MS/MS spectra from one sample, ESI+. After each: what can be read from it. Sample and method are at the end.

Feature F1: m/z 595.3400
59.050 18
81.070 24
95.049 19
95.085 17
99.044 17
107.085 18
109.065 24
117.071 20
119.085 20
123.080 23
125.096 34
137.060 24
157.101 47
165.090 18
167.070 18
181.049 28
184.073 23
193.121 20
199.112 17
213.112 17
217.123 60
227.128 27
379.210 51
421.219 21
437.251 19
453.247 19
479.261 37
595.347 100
Small ions: 157.101 C12H13+, 119.085 C9H11+, 117.071 C9H9+, 107.085 C8H11+, 95.085 C7H11+, 81.070 C6H9+, 59.050 C3H7O+. RT = 3.0 min

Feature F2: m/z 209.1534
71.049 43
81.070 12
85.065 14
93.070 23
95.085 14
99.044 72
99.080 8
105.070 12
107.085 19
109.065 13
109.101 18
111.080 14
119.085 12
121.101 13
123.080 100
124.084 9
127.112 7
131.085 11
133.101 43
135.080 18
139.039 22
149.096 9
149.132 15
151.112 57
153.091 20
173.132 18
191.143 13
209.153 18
Fragment formulas: 151.112 C10H15O+, 133.101 C10H13+, 99.044 C5H7O2+, 71.049 C4H7O+. Likely formula C13H20O2 ([M+H]+, ion C13H21O2+). RT = 3.0 min.
Possible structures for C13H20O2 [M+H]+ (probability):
  0.11 CC(=O)C=CC12OC1(C)CCCC2(C)C
  0.09 3,5,5-trimethyl-4-(3-oxobutyl)cyclohex-2-en-1-one, CC(=O)CCC1C(C)=CC(=O)CC1(C)C
  0.80 other

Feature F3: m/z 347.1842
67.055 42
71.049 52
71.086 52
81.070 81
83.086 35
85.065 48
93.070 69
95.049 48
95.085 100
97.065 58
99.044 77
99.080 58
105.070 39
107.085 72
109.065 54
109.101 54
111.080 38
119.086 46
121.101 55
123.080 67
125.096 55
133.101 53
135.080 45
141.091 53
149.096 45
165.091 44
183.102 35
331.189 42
Fragments: 95.085 C7H11+, 81.070 C6H9+. Likely formula C20H26O5 ([M+H]+, ion C20H27O5+). RT = 3.1 min

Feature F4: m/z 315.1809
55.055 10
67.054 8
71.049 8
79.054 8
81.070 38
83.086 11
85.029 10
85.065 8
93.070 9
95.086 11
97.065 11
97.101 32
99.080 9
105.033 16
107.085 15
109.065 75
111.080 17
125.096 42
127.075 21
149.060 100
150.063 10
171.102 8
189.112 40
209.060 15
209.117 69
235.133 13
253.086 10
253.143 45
Tentative formulas, best first: C16H27O6+ (93% of fragment height). Small ions: 107.085 C8H11+, 97.101 C7H13+, 95.086 C7H11+, 93.070 C7H9+, 85.029 C4H5O2+, 83.086 C6H11+, 81.070 C6H9+, 55.055 C4H7+. RT = 3.1 min

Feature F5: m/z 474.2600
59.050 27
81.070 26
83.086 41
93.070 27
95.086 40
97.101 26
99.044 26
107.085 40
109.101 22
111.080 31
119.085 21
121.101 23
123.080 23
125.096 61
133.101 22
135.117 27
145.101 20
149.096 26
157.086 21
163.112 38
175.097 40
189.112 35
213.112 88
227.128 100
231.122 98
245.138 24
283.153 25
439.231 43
Ion formula probably C21H42NNaO7P+. The call may need more than this one scan. RT = 3.1 min

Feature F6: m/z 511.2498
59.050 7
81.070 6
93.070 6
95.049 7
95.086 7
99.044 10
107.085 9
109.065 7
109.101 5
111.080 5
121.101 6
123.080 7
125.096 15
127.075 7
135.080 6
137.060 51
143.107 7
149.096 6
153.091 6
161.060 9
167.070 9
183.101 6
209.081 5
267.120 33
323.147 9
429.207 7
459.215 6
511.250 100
Ion formula probably C24H40NaO10+. A better scan would help confirm this. RT = 3.1 min

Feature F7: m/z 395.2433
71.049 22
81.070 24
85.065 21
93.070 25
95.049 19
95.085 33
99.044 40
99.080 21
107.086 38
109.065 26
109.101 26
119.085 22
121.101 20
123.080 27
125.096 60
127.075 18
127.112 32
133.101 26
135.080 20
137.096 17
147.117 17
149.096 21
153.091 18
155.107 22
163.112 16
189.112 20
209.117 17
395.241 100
Ion formula probably C22H35O6+. RT = 3.1 min.
Possible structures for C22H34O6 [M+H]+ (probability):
  0.23 CC1(C)OC2(CCC(C)(C3CCC(C4(C)CCC(=O)O4)O3)O2)C2(C)CCC1O2
  0.77 other

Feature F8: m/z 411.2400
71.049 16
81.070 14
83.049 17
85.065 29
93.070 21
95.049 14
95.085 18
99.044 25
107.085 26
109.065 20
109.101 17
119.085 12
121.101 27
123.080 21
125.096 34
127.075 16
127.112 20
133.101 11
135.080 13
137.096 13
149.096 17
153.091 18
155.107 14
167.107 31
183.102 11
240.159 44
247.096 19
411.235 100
Ion formula probably C22H35O7+. A better scan would help confirm this. RT = 3.1 min

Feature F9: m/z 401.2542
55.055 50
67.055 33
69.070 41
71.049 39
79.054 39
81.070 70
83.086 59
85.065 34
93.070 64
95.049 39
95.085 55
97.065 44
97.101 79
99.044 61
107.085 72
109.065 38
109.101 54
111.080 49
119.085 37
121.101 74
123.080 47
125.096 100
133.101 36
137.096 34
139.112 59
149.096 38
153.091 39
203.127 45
Likely formula C21H36O7 ([M+H]+, ion C21H37O7+). A better scan would help confirm this. RT = 3.1 min

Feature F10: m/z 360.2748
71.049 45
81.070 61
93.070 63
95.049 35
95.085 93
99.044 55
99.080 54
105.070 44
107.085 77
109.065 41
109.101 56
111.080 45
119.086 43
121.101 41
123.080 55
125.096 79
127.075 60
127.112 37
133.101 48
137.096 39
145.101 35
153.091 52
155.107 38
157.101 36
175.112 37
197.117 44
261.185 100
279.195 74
Ion formula C19H38NO5+; adduct and structure open. Likely class: Fatty Acyls. A better scan would help confirm this. RT = 3.1 min

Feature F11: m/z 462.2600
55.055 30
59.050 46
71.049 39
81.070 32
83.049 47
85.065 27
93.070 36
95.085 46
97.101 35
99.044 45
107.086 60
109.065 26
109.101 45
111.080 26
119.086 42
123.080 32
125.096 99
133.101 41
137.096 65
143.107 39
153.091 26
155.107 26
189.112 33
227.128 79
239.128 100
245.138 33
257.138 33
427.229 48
Ion formula probably C22H37N3NaO6+. The call may need more than this one scan. RT = 3.1 min

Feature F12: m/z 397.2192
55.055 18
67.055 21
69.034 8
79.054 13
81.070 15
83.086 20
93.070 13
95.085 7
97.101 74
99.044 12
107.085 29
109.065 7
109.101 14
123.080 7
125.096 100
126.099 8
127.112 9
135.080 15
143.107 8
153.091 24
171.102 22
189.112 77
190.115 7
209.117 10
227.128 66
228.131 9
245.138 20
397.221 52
Tentative formulas, best first: C21H33O7+ (97% of fragment height). Small ions: 109.101 C8H13+, 107.085 C8H11+, 97.101 C7H13+, 93.070 C7H9+, 83.086 C6H11+, 81.070 C6H9+, 67.055 C5H7+, 55.055 C4H7+. RT = 3.0 min

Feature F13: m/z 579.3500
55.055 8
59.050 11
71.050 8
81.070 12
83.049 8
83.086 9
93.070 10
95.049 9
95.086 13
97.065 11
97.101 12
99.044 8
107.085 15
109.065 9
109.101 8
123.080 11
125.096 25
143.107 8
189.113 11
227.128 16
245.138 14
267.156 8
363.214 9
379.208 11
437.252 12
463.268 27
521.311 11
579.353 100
Tentative formulas, best first: C30H52NaO9+ (100% of fragment height). Small ions: 109.101 C8H13+, 107.085 C8H11+, 97.101 C7H13+, 95.086 C7H11+, 93.070 C7H9+, 83.086 C6H11+, 81.070 C6H9+, 59.050 C3H7O+. RT = 3.0 min

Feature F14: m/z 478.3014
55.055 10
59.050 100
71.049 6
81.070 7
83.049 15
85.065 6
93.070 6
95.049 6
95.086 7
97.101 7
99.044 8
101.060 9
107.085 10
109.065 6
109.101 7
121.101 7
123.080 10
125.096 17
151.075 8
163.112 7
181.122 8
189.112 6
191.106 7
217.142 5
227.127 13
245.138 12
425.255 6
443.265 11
Likely formula C23H40O9 ([M+NH4]+, ion C23H44NO9+). RT = 3.0 min

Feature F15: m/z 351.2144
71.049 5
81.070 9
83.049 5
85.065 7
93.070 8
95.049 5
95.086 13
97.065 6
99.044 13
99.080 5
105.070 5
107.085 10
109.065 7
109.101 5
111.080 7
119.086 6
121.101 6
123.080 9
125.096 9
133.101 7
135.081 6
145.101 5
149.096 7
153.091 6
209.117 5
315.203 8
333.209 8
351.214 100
Likely formula C20H30O5 ([M+H]+, ion C20H31O5+). A better scan would help confirm this. RT = 3.0 min

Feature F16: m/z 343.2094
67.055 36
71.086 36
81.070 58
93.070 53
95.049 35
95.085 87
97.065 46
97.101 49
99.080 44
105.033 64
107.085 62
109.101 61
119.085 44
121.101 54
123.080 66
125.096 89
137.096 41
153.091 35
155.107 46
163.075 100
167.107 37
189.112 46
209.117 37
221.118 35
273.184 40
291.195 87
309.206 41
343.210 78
Fragments: 163.075 C10H11O2+, 105.033 C7H5O+, 95.085 C7H11+. Ion formula probably C18H31O6+. RT = 3.1 min

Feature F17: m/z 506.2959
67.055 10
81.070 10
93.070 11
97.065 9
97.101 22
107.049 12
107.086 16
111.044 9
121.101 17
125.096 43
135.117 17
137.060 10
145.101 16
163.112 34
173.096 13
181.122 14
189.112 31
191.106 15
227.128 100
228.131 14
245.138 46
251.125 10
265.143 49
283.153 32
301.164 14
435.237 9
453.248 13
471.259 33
Ion formula probably C24H44NO10+. RT = 3.0 min

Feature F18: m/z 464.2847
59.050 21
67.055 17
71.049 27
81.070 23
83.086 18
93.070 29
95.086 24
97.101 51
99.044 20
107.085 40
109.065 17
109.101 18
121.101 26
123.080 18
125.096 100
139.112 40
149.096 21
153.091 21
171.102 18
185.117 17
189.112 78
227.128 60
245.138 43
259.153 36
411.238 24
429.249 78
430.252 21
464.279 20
Ion formula probably C22H42NO9+. RT = 3.0 min

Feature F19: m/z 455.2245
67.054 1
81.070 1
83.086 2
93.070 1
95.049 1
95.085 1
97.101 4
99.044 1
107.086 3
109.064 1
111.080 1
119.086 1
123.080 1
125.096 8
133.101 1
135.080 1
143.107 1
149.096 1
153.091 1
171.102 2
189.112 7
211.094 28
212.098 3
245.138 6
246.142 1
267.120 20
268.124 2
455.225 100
Assigned ions: 267.120 C12H20NaO5+, 211.094 C9H16NaO4+. Ion formula probably C21H36NaO9+. RT = 3.0 min

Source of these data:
Organism: Homo sapiens
Acquired on: Q Exactive
Study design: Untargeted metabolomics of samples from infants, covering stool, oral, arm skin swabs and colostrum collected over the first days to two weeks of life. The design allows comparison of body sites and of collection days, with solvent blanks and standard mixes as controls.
Sample: material: oral cavity swab; method: C18 reverse phase, positive ESI, Q Exactive; extract: ethanol-water (9:1); time: day 2
Tags: SEED, untargeted metabolomics, fecal
